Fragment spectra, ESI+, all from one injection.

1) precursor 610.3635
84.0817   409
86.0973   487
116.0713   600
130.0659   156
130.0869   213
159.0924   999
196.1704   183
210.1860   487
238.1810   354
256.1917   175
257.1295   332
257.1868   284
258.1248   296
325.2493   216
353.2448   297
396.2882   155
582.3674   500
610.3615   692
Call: Precursor loses CO to 582.3674. Best ion formula, uncertain: C33H48N5O6+. A better scan would help confirm this. RT 403 s.

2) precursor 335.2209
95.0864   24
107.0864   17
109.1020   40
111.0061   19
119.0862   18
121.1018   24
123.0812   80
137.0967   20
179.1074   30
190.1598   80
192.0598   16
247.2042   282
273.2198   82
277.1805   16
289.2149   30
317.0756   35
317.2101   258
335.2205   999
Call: Precursor loses H2O to 317.2101, CH2O2 to 289.2149. Fragments: 317.2101 C18H30NaO3+, 289.2149 C17H30NaO2+, 273.2198 C17H30NaO+, 247.2042 C15H28NaO+, 123.0812 C8H11O+, 109.1020 C8H13+. Likely formula C18H32O4 ([M+Na]+, ion C18H32NaO4+). RT 404 s.

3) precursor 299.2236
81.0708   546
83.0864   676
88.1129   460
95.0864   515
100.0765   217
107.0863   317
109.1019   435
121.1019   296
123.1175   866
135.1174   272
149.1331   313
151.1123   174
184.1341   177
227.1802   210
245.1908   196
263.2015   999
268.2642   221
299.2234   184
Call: Precursor loses 2 H2O to 263.2015, 3 H2O to 245.1908. Fragments with one fitting formula: 123.1175 C9H15+, 95.0864 C7H11+, 88.1129 C5H14N+, 83.0864 C6H11+, 81.0708 C6H9+. No formula scored well. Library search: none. RT 410 s.

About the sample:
Listed for the study as a whole: Epicoccum, Bacillus
Instrument: Q Exactive
Preparation in this study: Crude extracts of 1 L cultures grown for 1 week; analysed on a Q Exactive mass spectrometer.
Run details: time: 1 week; material: crude extract of culture
Study: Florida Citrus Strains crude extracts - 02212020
Keywords: citrus
